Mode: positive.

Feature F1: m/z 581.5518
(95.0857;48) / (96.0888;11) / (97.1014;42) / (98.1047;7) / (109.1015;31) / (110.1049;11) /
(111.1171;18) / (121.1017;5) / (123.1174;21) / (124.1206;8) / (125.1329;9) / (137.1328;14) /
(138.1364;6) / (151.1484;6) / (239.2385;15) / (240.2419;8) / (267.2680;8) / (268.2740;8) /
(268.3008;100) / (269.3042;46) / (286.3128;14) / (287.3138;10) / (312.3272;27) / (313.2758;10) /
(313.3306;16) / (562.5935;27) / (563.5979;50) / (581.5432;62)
Low-mass fragments fit 151.1484 C11H19+, 137.1328 C10H17+, 125.1329 C9H17+, 123.1174 C9H15+, 111.1171 C8H15+, 109.1015 C8H13+, 97.1014 C7H13+, 95.0857 C7H11+. No confident formula. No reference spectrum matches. It comes off at 1472 s.

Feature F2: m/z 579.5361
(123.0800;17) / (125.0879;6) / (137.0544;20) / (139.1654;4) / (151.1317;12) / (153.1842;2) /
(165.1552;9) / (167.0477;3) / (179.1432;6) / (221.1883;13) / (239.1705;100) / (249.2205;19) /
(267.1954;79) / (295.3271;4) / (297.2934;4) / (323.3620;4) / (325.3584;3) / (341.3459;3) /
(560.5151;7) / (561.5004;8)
The ion is C37H71O4+. A better scan would help confirm this. It comes off at 1464 s.

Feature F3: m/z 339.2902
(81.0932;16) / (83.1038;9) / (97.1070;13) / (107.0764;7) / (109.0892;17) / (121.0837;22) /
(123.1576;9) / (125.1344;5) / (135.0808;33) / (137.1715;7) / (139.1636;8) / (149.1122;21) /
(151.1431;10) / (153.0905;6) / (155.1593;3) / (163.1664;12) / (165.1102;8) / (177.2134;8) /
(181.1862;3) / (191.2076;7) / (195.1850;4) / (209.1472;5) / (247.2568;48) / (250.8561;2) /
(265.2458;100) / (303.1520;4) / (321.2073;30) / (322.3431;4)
The ion is C21H39O3+. A better scan would help confirm this. Some main peaks are unassigned, so the spectrum may be mixed. It comes off at 1460 s.

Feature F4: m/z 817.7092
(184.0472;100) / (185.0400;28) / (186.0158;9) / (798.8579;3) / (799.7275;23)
Ion formula probably C47H96N2O6P+. The selected precursor is its M+2 isotope peak. It comes off at 1467 s.

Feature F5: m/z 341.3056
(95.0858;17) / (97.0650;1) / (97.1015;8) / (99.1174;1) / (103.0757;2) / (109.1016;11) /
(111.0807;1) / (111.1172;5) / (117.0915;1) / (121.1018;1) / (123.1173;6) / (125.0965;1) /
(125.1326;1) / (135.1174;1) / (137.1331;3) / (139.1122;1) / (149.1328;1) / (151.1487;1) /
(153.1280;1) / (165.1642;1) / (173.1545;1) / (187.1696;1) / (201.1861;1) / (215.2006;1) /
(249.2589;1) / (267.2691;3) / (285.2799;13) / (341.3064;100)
Ion formula probably C21H41O3+. May be an in-source fragment. It comes off at 1466 s.
Annotated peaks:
341.3064 C21H41O3+ precursor
285.2799 C18H37O2+
267.2691 C18H35O+
249.2589 C18H33+
215.2006 C13H27O2+
201.1861 C12H25O2+
151.1487 C11H19+
137.1331 C10H17+
135.1174 C10H15+
125.1326 C9H17+
123.1173 C9H15+
121.1018 C9H13+
117.0915 C6H13O2+
111.1172 C8H15+
109.1016 C8H13+
103.0757 C5H11O2+
97.1015 C7H13+
95.0858 C7H11+

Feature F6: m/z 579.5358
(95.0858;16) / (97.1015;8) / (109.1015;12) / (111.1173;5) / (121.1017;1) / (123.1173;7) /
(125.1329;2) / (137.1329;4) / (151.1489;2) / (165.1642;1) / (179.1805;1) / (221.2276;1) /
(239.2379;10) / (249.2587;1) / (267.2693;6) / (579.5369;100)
Ion formula probably C37H71O4+. It comes off at 1472 s.
Annotated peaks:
579.5369 C37H71O4+ precursor
267.2693 C18H35O+
249.2587 C18H33+
239.2379 C16H31O+
221.2276 C16H29+
179.1805 C13H23+
165.1642 C12H21+
151.1489 C11H19+
137.1329 C10H17+
125.1329 C9H17+
123.1173 C9H15+
111.1173 C8H15+
109.1015 C8H13+
97.1015 C7H13+
95.0858 C7H11+

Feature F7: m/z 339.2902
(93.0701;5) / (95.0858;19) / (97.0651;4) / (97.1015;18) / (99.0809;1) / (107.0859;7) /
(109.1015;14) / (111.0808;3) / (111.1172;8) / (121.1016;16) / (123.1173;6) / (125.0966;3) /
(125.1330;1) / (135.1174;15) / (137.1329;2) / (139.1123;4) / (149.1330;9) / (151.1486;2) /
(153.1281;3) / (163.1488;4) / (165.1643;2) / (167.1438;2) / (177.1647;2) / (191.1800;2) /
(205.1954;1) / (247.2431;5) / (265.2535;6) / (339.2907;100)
C21H39O3+; most likely C21H40O4 as [M+H-H2O]+. No structure assigned. It comes off at 1460 s.
Annotated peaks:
339.2907 C21H39O3+ precursor
265.2535 C18H33O+
247.2431 C18H31+
205.1954 C15H25+
191.1800 C14H23+
177.1647 C13H21+
167.1438 C11H19O+
165.1643 C12H21+
163.1488 C12H19+
153.1281 C10H17O+
151.1486 C11H19+
149.1330 C11H17+
139.1123 C9H15O+
137.1329 C10H17+
135.1174 C10H15+
125.1330 C9H17+
125.0966 C8H13O+
123.1173 C9H15+
121.1016 C9H13+
111.1172 C8H15+
111.0808 C7H11O+
109.1015 C8H13+
107.0859 C8H11+
99.0809 C6H11O+
97.1015 C7H13+
97.0651 C6H9O+
95.0858 C7H11+
93.0701 C7H9+

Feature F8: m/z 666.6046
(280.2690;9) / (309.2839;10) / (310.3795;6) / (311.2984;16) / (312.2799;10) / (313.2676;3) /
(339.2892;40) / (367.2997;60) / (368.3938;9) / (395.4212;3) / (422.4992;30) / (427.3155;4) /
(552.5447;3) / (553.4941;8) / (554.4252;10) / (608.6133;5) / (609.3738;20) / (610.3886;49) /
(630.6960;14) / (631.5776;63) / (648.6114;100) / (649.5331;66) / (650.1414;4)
Ion formula probably C41H80NO5+. Some main peaks are unassigned, so the spectrum may be mixed. It comes off at 1468 s.

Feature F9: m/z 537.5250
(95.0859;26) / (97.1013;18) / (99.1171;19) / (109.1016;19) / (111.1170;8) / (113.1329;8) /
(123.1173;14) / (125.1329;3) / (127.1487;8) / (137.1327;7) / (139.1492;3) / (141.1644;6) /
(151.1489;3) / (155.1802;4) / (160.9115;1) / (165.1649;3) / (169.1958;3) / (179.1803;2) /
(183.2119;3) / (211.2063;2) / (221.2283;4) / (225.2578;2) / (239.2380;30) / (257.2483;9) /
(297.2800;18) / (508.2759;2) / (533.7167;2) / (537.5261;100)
Formula candidates: C35H69O3+ 0.79. The first would be C35H68O3 as [M+H]+. Under C35H69O3+: fragment formulas: 297.2800 C19H37O2+, 257.2483 C16H33O2+, 239.2380 C16H31O+, 225.2578 C16H33+, 221.2283 C16H29+, 211.2063 C14H27O+, 183.2119 C13H27+, 179.1803 C13H23+, 169.1958 C12H25+, 165.1649 C12H21+, 155.1802 C11H23+, 151.1489 C11H19+, 141.1644 C10H21+, 139.1492 C10H19+, 137.1327 C10H17+, 127.1487 C9H19+, 125.1329 C9H17+, 123.1173 C9H15+, 113.1329 C8H17+, 111.1170 C8H15+, 109.1016 C8H13+, 99.1171 C7H15+, 97.1013 C7H13+, 95.0859 C7H11+. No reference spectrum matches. It comes off at 1470 s.

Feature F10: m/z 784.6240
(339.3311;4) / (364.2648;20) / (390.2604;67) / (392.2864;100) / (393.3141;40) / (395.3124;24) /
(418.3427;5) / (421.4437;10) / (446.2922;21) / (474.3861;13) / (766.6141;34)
Likely the lipid PE 40:1 (C45H88NO8P, [M+H-H2O]+). It comes off at 1455 s.
Annotated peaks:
766.6141 C45H85NO6P+
421.4437 C29H57O+

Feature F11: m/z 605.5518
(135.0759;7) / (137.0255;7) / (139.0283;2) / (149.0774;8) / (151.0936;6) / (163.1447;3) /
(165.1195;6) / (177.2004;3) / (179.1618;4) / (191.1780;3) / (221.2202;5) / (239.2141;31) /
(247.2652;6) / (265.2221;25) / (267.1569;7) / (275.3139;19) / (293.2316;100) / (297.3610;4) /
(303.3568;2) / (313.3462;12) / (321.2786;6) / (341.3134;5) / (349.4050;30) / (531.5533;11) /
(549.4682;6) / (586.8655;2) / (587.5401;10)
Ion formula probably C39H73O4+. Some main peaks are unassigned, so the spectrum may be mixed. It comes off at 1465 s.

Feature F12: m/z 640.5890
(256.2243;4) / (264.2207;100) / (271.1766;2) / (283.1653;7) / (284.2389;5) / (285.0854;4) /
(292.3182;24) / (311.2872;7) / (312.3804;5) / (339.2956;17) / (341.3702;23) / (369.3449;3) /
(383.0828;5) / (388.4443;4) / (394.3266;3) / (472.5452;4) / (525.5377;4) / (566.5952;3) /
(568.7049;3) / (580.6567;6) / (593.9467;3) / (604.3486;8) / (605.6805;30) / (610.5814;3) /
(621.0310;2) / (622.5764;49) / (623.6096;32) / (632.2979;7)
Ion formula probably C39H78NO5+. A better scan would help confirm this. Some main peaks are unassigned, so the spectrum may be mixed. It comes off at 1473 s.

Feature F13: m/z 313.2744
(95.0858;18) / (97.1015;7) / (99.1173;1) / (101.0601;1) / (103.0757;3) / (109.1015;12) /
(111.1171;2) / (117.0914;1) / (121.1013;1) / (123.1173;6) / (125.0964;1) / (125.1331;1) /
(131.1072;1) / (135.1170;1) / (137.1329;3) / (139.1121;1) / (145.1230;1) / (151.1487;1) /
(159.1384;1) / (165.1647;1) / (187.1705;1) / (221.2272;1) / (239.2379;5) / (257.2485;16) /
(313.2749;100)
A weak lead: MG 16:0, C19H38O4, [M+H-H2O]+. It comes off at 1457 s.
Annotated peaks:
313.2749 C19H37O3+ precursor
257.2485 C16H33O2+
239.2379 C16H31O+
221.2272 C16H29+
165.1647 C12H21+
151.1487 C11H19+
137.1329 C10H17+
125.1331 C9H17+
123.1173 C9H15+
117.0914 C6H13O2+
111.1171 C8H15+
109.1015 C8H13+
103.0757 C5H11O2+
97.1015 C7H13+
95.0858 C7H11+

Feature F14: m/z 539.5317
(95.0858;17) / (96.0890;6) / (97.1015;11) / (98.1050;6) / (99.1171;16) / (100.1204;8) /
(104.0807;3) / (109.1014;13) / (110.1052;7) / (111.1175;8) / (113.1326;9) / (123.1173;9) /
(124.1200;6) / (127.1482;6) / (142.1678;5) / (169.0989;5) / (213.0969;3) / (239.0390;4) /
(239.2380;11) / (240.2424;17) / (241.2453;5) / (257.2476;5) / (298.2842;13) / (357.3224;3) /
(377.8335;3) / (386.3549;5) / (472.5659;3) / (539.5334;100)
Low-mass fragments fit 127.1482 C9H19+, 123.1173 C9H15+, 113.1326 C8H17+, 111.1175 C8H15+, 109.1014 C8H13+, 99.1171 C7H15+, 97.1015 C7H13+, 95.0858 C7H11+. No confident formula. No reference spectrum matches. It comes off at 1466 s.

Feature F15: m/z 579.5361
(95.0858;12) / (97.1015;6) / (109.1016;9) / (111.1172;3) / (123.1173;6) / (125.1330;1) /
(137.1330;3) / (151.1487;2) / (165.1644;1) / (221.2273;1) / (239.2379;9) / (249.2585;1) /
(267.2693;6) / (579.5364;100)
Ion formula probably C37H71O4+. It comes off at 1464 s.
Annotated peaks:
579.5364 C37H71O4+ precursor
267.2693 C18H35O+
249.2585 C18H33+
239.2379 C16H31O+
221.2273 C16H29+
165.1644 C12H21+
151.1487 C11H19+
137.1330 C10H17+
125.1330 C9H17+
123.1173 C9H15+
111.1172 C8H15+
109.1016 C8H13+
97.1015 C7H13+
95.0858 C7H11+

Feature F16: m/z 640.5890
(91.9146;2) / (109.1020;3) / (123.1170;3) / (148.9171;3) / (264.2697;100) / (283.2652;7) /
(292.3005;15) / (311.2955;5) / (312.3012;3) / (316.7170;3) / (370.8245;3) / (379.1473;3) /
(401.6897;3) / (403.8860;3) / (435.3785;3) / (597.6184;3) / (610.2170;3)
Likely the lipid Cer 39:1;O4 (C39H77NO5, [M+H]+). It comes off at 1473 s.
Annotated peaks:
311.2955 C20H39O2+
292.3005 C20H38N+
283.2652 C18H35O2+
264.2697 C18H34N+

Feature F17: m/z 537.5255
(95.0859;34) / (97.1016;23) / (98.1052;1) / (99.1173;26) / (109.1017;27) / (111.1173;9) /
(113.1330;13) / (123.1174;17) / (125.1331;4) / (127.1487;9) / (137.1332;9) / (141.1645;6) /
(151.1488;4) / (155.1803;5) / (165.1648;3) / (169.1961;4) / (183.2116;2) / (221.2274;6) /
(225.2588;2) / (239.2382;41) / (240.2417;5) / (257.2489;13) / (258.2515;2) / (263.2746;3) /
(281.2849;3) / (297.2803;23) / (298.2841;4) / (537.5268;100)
Formula candidates: C35H69O3+ 0.72. The first would be C35H68O3 as [M+H]+. Under C35H69O3+: fragment formulas: 297.2803 C19H37O2+, 281.2849 C19H37O+, 263.2746 C19H35+, 257.2489 C16H33O2+, 239.2382 C16H31O+, 225.2588 C16H33+, 221.2274 C16H29+, 183.2116 C13H27+, 169.1961 C12H25+, 165.1648 C12H21+, 155.1803 C11H23+, 151.1488 C11H19+, 141.1645 C10H21+, 137.1332 C10H17+, 127.1487 C9H19+, 125.1331 C9H17+, 123.1174 C9H15+, 113.1330 C8H17+, 111.1173 C8H15+, 109.1017 C8H13+, 99.1173 C7H15+, 97.1016 C7H13+, 95.0859 C7H11+. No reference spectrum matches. It comes off at 1462 s.

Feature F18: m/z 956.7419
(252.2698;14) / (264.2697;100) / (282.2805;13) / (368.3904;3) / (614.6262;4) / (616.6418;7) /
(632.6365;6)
A weak lead: Hex2Cer 42:1;O2, C54H103NO13, [M+H-H2O]+. It comes off at 1454 s.
Annotated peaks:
632.6365 C42H82NO2+
616.6418 C42H82NO+
282.2805 C18H36NO+
264.2697 C18H34N+
252.2698 C17H34N+

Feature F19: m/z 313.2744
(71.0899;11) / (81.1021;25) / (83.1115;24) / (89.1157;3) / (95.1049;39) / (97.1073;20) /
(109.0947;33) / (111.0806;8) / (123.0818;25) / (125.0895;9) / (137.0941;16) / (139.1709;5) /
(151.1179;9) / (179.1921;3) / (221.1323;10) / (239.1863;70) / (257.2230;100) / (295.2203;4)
Ion formula probably C19H37O3+. Some main peaks are unassigned, so the spectrum may be mixed. It comes off at 1457 s.

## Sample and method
Organism or sample type: Homo sapiens
Instrument: LTQ Orbitrap Velos
Study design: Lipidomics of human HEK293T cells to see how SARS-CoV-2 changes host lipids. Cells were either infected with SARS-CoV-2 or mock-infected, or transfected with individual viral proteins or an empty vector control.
Strain: HEK293T-ACE2
Material: cells
Time: 24 h
Treatment: mock infection
Study: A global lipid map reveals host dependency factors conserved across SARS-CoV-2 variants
